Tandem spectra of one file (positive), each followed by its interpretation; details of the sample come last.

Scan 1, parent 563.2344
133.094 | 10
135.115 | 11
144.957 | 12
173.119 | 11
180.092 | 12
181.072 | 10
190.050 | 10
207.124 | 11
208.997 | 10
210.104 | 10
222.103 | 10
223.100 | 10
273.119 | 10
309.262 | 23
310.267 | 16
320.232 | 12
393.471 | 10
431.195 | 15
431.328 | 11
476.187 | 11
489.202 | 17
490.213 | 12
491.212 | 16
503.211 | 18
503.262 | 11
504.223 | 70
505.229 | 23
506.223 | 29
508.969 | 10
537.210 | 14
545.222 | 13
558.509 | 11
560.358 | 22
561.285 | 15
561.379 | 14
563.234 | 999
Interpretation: Mass differences fit H2O to 545.222, C2H4O2 to 503.211, C5H8O4 to 431.195. Elutes at 693 s.

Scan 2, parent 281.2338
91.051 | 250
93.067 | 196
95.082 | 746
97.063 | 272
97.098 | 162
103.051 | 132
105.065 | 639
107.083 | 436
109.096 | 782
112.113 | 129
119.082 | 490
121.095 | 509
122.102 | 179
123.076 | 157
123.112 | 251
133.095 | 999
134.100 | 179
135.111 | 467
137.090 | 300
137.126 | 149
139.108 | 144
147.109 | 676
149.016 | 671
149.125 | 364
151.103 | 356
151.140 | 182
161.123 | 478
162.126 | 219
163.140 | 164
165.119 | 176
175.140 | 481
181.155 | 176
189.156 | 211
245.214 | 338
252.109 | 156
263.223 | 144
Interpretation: Mass differences fit H2O to 263.223, 2 H2O to 245.214. Fragments with one fitting formula: 112.113 C7H14N+. Elutes at 714 s.

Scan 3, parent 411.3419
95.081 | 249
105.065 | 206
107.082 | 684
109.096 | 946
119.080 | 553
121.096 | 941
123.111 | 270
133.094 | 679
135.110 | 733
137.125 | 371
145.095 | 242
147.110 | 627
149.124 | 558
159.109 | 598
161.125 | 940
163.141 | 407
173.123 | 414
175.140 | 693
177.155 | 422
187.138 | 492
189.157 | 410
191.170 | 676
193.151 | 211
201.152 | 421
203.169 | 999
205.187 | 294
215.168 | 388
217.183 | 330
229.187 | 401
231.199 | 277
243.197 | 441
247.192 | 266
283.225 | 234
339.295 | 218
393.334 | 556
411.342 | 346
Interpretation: Mass differences fit H2O to 393.334. Fragments with one fitting formula: 119.080 C4H11N2O2+. Elutes at 717 s.

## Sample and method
Sample origin: Homo sapiens
Mass spectrometer: maXis
Study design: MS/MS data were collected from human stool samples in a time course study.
Material: stool
Method: maXis instrument, MS/MS
Study: Human Stool Study from Human Stool
